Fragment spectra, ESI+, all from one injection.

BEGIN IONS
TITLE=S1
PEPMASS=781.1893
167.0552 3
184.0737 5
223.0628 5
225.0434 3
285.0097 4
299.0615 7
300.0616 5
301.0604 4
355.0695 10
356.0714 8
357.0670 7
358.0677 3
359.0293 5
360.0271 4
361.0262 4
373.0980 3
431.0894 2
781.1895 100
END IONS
Reads as siloxane background ion. Estimated probability 0.95. Observed at 541 s.

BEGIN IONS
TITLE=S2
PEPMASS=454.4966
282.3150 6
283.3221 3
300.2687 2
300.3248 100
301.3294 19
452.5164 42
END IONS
Best ion formula, uncertain: C30H64NO+. A better scan would help confirm this. Observed at 532 s.

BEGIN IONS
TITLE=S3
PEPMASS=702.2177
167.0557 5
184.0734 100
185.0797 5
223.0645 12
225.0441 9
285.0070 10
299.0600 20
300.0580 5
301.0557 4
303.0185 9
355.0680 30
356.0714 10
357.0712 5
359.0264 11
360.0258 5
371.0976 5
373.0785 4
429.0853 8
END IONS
Reads as siloxane background ion. Estimated probability 0.95. Observed at 521 s.

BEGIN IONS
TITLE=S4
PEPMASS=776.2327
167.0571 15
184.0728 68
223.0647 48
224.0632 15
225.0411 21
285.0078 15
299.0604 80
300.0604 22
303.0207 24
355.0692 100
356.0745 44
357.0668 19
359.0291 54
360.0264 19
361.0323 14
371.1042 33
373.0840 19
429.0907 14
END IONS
Reads as siloxane background ion. Estimated probability 0.95. Observed at 544 s.

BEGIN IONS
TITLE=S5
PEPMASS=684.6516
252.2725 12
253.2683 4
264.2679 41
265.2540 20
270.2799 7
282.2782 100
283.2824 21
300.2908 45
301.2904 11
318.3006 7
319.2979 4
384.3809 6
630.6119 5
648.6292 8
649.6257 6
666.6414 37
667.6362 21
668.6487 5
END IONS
Tentatively the lipid Cer 42:0;O4 (C42H85NO5, [M+H]+). Estimated probability 0.53. Observed at 548 s.
Peak assignments: 264.2679 = C18H34N+; 265.2540 = C18H33O+; 270.2799 = C17H36NO+; 282.2782 = C18H36NO+; 300.2908 = C18H38NO2+; 301.2904 = C22H37+; 318.3006 = C18H40NO3+; 648.6292 = C42H82NO3+ (loss of 2 H2O); 666.6414 = C42H84NO4+ (loss of H2O)

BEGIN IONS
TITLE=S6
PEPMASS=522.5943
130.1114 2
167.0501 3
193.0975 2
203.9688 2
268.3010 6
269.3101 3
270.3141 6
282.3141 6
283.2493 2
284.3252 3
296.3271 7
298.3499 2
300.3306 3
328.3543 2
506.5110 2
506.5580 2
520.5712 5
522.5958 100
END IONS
The ion is C36H76N+. A better scan would help confirm this. Observed at 549 s.

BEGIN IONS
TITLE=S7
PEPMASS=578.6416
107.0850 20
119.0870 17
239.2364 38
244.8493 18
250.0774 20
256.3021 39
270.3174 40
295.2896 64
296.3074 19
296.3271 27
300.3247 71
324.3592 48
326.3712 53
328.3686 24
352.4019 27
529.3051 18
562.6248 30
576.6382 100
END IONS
By mass alone: 107.0850 C8H11+. Observed at 522 s.

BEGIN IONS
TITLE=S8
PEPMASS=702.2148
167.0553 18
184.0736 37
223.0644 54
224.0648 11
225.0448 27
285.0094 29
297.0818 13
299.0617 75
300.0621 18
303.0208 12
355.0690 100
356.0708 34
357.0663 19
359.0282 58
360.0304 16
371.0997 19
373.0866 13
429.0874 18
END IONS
Reads as siloxane background ion. Estimated probability 0.95. Observed at 518 s.

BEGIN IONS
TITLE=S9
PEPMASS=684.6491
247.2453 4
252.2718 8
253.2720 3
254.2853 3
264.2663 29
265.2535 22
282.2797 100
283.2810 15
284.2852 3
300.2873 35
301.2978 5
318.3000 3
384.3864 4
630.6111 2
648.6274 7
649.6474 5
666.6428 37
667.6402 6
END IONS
Tentatively the lipid Cer 42:0;O4 (C42H85NO5, [M+H]+). Estimated probability 0.53. Observed at 546 s.
Peak assignments: 265.2535 = C18H33O+; 282.2797 = C18H36NO+; 648.6274 = C42H82NO3+ (loss of 2 H2O); 666.6428 = C42H84NO4+ (loss of H2O)

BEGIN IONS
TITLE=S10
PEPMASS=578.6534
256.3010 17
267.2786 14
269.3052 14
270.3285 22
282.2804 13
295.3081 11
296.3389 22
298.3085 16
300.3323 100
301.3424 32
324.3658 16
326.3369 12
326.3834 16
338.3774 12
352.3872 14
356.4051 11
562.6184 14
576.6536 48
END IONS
Unassigned. Observed at 571 s.

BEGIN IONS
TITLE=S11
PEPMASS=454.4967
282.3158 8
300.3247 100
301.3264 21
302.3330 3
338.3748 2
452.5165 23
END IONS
Best ion formula, uncertain: C30H64NO+. A better scan would help confirm this. Observed at 535 s.

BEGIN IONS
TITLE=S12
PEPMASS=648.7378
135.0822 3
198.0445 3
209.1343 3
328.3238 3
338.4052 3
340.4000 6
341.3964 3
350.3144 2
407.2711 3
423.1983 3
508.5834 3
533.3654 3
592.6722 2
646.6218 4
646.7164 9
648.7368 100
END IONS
Best ion formula, uncertain: C45H94N+. A better scan would help confirm this. Observed at 562 s.

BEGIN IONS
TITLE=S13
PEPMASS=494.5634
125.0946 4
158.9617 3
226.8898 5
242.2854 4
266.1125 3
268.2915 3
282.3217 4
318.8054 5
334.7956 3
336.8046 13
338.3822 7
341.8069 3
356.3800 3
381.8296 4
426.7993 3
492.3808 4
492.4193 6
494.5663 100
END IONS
Best ion formula, uncertain: C34H72N+. A better scan would help confirm this. Observed at 577 s.

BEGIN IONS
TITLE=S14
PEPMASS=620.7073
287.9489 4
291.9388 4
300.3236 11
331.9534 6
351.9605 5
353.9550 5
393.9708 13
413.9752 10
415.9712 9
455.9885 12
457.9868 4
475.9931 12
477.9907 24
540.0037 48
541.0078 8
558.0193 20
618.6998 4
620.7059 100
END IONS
Reads as inorganic or metal-containing ion. Estimated probability 0.80. Observed at 585 s.

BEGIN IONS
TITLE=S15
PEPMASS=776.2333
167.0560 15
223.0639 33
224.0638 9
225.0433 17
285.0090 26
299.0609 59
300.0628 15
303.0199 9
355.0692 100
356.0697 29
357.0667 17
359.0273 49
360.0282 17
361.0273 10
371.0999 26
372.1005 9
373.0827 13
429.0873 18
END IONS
Reads as siloxane background ion. Estimated probability 0.95. Observed at 541 s.

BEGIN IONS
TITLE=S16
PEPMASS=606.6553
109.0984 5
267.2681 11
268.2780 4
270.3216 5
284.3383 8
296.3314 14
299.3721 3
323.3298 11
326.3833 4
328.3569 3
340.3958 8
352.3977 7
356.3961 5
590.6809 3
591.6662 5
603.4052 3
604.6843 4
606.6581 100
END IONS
Ranked ion formulas (unconfirmed): C41H84NO+ (37% of fragment height). Observed at 544 s.

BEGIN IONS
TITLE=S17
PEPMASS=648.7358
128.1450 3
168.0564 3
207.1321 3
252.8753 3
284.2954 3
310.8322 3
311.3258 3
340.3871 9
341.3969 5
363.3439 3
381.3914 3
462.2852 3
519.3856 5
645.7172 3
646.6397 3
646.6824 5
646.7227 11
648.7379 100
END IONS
Best ion formula, uncertain: C45H94N+. Observed at 552 s.

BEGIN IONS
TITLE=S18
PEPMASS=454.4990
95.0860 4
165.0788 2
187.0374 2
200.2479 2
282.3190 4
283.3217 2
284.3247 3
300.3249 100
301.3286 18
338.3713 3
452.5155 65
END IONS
Best ion formula, uncertain: C30H64NO+. A better scan would help confirm this. Observed at 528 s.

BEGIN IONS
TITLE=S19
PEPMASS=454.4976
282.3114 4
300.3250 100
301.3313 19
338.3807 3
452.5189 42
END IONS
Best ion formula, uncertain: C30H64NO+. Estimated probability 0.81. Observed at 530 s.
Peak assignments: 300.3250 = C19H42NO+

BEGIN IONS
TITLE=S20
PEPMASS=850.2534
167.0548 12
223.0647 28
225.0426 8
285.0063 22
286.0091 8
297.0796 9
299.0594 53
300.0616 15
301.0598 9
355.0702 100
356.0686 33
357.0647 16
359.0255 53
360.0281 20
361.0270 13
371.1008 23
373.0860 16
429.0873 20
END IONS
Reads as siloxane background ion. Estimated probability 0.95. Observed at 566 s.

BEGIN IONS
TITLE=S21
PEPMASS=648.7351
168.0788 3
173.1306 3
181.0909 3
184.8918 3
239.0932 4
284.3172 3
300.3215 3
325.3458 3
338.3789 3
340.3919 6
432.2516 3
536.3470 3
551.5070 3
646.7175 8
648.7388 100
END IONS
Best ion formula, uncertain: C45H94N+. A better scan would help confirm this. Observed at 559 s.

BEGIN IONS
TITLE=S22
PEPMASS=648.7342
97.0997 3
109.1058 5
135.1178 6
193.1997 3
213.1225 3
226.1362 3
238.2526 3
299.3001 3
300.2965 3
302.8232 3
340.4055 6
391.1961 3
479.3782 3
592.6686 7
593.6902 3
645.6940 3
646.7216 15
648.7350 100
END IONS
Best ion formula, uncertain: C45H94N+. A better scan would help confirm this. Observed at 538 s.

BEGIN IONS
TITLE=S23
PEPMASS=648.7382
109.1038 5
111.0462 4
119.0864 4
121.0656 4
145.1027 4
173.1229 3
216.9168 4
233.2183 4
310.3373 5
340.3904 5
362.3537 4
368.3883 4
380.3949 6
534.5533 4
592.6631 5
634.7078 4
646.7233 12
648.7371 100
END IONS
Best ion formula, uncertain: C45H94N+. Observed at 540 s.

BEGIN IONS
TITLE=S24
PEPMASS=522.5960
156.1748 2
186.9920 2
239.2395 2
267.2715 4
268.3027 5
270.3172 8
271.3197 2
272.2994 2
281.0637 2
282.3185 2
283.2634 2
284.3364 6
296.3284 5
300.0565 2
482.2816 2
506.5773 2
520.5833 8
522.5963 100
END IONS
The ion is C36H76N+. Observed at 516 s.

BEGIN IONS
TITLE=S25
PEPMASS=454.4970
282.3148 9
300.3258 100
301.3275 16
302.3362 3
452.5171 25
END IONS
Best ion formula, uncertain: C30H64NO+. Estimated probability 0.81. Observed at 538 s.
Peak assignments: 282.3148 = C19H40N+; 300.3258 = C19H42NO+

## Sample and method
Mass spectrometer: maXis
Method: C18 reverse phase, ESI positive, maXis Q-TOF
Run type: blank
Title: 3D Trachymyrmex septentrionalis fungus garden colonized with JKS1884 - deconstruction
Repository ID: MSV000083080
